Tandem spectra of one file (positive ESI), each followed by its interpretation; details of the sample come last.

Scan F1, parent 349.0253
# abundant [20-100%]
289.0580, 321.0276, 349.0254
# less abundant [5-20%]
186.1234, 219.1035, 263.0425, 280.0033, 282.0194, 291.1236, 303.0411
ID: No confident formula. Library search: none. Observed at 3.5 min.

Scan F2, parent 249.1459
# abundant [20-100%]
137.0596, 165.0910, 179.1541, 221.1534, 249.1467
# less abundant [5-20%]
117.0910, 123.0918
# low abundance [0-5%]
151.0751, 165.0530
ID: C13H22NaO3+; most likely C13H22O3 as [M+Na]+. No structure assigned. This ion alone may not settle the call. Confidence 0.88. Observed at 3.9 min.
Annotated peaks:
m/z 249.1467 C13H22NaO3+ (precursor)
m/z 165.0910 C10H13O2+
m/z 165.0530 C7H10NaO3+
m/z 151.0751 C9H11O2+
m/z 137.0596 C8H9O2+
m/z 117.0910 C6H13O2+

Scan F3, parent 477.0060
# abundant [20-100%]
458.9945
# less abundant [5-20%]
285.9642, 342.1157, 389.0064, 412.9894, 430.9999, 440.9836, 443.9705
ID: Losses from the precursor: H2O to 458.9945, 2 H2O to 440.9836. Formula candidates: C19H13N2O9S2+ (93% of fragment height). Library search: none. Observed at 3.9 min.

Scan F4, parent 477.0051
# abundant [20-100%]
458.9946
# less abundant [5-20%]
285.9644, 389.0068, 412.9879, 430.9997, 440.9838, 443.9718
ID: Losses from the precursor: H2O to 458.9946, 2 H2O to 440.9838. No confident formula. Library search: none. Observed at 3.8 min.

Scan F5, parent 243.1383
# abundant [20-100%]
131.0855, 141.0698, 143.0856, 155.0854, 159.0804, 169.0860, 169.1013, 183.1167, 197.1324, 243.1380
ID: Ion formula C16H19O2+; adduct and structure open. Confidence 1.00. Observed at 3.6 min.
Annotated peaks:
m/z 243.1380 C16H19O2+ (precursor)
m/z 197.1324 C15H17+
m/z 183.1167 C14H15+
m/z 169.1013 C13H13+
m/z 159.0804 C11H11O+
m/z 155.0854 C12H11+
m/z 143.0856 C11H11+
m/z 141.0698 C11H9+
m/z 131.0855 C10H11+

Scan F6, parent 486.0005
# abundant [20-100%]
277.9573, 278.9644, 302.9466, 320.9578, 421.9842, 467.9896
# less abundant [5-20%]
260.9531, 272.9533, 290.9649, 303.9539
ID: Likely inorganic or metal-containing ion. Confidence 0.80. Observed at 3.8 min.

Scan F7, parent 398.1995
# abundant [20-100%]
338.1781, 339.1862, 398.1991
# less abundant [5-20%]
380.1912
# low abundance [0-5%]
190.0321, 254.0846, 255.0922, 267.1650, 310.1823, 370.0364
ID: Best ion formula, uncertain: C20H32NO5S+. Confidence 0.63. Observed at 3.5 min.
Annotated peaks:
m/z 398.1991 C20H32NO5S+ (precursor)
m/z 339.1862 C18H29NO3S+•
m/z 338.1781 C18H28NO3S+
m/z 310.1823 C17H28NO2S+
m/z 267.1650 C15H25NOS+•
m/z 254.0846 C12H16NO3S+
m/z 190.0321 C10H8NOS+

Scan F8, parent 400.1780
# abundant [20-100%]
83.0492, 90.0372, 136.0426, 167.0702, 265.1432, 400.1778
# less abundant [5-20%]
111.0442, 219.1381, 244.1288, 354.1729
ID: Losses from the precursor: CH2O2 to 354.1729. Formula candidates: C19H30NO6S+ (91% of fragment height). The first would be C19H29NO6S as [M+H]+. If C19H30NO6S+: fragment formulas: 354.1729 C18H28NO4S+, 265.1432 C15H21O4+, 219.1381 C14H19O2+, 167.0702 C9H11O3+, 136.0426 C4H10NO2S+, 111.0442 C6H7O2+, 90.0372 C3H8NS+, 83.0492 C5H7O+. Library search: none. Observed at 3.6 min.

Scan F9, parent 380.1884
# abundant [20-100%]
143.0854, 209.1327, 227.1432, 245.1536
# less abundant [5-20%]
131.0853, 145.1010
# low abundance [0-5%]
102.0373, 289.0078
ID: Best ion formula, uncertain: C20H30NO4S+. Confidence 0.51. Observed at 3.6 min.
Annotated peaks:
m/z 245.1536 C16H21O2+
m/z 227.1432 C16H19O+
m/z 209.1327 C16H17+
m/z 145.1010 C11H13+
m/z 143.0854 C11H11+
m/z 131.0853 C10H11+
m/z 102.0373 C4H8NS+

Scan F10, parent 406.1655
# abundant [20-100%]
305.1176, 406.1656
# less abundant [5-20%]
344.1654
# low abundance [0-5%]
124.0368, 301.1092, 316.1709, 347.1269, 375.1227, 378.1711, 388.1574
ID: Best ion formula, uncertain: C19H29NNaO5S+. This ion alone may not settle the call. Confidence 0.62. Observed at 3.9 min.
Annotated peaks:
m/z 406.1656 C19H29NNaO5S+ (precursor)
m/z 378.1711 C18H29NNaO4S+
m/z 375.1227 C18H24NaO5S+
m/z 344.1654 C18H27NNaO2S+
m/z 316.1709 C17H27NNaOS+
m/z 305.1176 C15H22NaO3S+
m/z 301.1092 C14H21O5S+
m/z 124.0368 C4H7NNaO2+

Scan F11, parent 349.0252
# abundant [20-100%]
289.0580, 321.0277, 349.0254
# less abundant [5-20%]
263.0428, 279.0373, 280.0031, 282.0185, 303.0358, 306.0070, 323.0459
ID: No confident formula. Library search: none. Observed at 3.6 min.

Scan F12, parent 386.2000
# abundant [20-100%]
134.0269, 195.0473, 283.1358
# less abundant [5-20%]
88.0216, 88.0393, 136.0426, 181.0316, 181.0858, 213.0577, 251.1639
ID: Best ion formula, uncertain: C19H32NO5S+. Confidence 0.56. Observed at 3.7 min.
Annotated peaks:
m/z 283.1358 C15H23O3S+
m/z 251.1639 C15H23O3+
m/z 213.0577 C10H13O3S+
m/z 195.0473 C10H11O2S+
m/z 181.0858 C10H13O3+
m/z 181.0316 C9H9O2S+
m/z 136.0426 C4H10NO2S+
m/z 134.0269 C4H8NO2S+
m/z 88.0393 C3H6NO2+
m/z 88.0216 C3H6NS+

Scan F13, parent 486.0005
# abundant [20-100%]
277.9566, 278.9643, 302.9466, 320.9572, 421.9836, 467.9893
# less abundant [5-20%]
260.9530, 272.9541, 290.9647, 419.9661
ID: Likely inorganic or metal-containing ion. Confidence 0.80. Observed at 3.6 min.

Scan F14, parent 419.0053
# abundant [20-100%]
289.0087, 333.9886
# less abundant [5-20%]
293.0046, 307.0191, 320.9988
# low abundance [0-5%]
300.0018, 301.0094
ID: Probably not a sample metabolite as such: iron adduct ion, FeC17H15O9+. Confidence 0.53. Observed at 3.5 min.

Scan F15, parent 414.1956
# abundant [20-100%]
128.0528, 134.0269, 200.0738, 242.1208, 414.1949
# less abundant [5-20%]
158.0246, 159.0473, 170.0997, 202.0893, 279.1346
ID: C20H32NO6S+; most likely C20H31NO6S as [M+H]+. No structure assigned. Confidence 0.78. Observed at 3.8 min.
Annotated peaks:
m/z 414.1949 C20H32NO6S+ (precursor)
m/z 242.1208 C12H20NO2S+
m/z 202.0893 C9H16NO2S+
m/z 200.0738 C9H14NO2S+
m/z 170.0997 C9H16NS+
m/z 159.0473 C7H11O2S+
m/z 134.0269 C4H8NO2S+
m/z 128.0528 C6H10NS+

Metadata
Organism or sample type: Pseudomonas
Acquired on: Q Exactive
This injection: fraction: 16
Title: Fractions Pseudomonas
Tags: Bioactivity guided fractionation
